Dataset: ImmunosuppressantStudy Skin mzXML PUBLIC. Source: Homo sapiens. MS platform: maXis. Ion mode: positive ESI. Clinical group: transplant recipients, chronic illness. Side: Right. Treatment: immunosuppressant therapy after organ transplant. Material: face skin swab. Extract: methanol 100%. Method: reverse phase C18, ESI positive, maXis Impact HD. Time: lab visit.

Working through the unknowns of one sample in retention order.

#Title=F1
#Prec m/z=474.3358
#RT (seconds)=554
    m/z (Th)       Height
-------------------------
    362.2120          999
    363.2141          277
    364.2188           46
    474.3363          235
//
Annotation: Candidate ion formulas, none certain: C32H44NO2+ 0.46.

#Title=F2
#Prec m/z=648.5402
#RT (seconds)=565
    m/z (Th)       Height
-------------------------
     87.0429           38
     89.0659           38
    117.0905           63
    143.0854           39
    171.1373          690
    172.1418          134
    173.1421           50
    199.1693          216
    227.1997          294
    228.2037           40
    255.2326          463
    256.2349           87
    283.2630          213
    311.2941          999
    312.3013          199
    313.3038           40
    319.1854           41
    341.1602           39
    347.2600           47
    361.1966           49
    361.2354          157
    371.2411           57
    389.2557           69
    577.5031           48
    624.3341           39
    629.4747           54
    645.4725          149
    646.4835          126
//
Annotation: Candidate ion formulas, none certain: C36H74NO8+ 0.54. Assuming C36H74NO8+: fragments: 577.5031 C33H69O7+, 347.2600 C22H35O3+, 311.2941 C20H39O2+, 283.2630 C18H35O2+, 255.2326 C16H31O2+, 227.1997 C14H27O2+, 199.1693 C12H23O2+, 171.1373 C10H19O2+, 117.0905 C6H13O2+.

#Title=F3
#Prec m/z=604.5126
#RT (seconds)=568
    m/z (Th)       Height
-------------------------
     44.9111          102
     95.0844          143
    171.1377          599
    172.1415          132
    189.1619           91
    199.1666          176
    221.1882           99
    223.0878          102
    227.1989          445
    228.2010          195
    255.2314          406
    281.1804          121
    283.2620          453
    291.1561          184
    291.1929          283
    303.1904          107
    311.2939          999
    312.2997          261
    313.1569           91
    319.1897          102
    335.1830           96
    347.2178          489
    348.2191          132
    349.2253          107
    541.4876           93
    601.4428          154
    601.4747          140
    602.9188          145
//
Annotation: Unassigned.

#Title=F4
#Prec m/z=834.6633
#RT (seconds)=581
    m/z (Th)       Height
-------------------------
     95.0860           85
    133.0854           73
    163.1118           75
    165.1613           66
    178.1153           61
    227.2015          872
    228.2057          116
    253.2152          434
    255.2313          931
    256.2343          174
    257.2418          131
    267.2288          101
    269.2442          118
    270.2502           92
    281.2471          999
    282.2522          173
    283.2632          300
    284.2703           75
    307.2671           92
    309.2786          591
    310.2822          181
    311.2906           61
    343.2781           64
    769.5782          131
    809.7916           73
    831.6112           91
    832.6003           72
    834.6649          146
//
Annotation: Small ions: 95.0860 C7H11+.

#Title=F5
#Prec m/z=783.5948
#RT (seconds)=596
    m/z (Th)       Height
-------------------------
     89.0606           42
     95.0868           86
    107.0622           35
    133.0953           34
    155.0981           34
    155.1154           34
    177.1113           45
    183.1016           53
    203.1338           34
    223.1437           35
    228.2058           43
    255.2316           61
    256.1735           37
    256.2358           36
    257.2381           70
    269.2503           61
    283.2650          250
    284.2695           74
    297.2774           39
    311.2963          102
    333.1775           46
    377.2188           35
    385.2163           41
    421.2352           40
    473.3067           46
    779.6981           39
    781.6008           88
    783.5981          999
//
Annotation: Small ions: 89.0606 C4H9O2+. Possible markers: 89.0606 (polyethylene glycol unit).

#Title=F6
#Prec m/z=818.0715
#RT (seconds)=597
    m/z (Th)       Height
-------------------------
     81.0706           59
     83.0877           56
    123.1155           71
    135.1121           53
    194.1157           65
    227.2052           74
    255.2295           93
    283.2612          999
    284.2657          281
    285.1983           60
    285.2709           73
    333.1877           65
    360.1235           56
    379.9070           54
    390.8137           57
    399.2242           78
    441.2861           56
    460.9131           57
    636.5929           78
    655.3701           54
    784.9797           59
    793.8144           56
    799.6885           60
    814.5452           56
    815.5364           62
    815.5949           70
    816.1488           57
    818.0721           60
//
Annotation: Small ions: 135.1121 C5H15N2O2+, 81.0706 C6H9+.

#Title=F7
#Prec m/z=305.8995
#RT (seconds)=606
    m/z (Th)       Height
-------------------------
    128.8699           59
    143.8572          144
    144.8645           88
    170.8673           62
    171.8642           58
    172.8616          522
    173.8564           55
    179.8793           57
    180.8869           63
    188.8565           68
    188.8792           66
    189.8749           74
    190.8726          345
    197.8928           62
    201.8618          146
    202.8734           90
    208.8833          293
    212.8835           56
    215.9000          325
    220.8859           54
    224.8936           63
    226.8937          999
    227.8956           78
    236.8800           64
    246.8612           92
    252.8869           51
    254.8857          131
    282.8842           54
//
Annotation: Reads as inorganic or metal-containing ion. (p = 0.80)

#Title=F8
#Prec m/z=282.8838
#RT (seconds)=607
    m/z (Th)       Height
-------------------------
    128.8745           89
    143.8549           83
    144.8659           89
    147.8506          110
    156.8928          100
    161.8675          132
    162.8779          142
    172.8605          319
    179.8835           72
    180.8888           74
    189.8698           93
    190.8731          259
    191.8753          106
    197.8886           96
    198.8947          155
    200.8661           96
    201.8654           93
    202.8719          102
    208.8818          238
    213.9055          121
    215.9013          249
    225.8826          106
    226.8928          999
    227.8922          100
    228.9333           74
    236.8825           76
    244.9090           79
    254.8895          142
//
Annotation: Reads as inorganic or metal-containing ion. (p = 0.80)
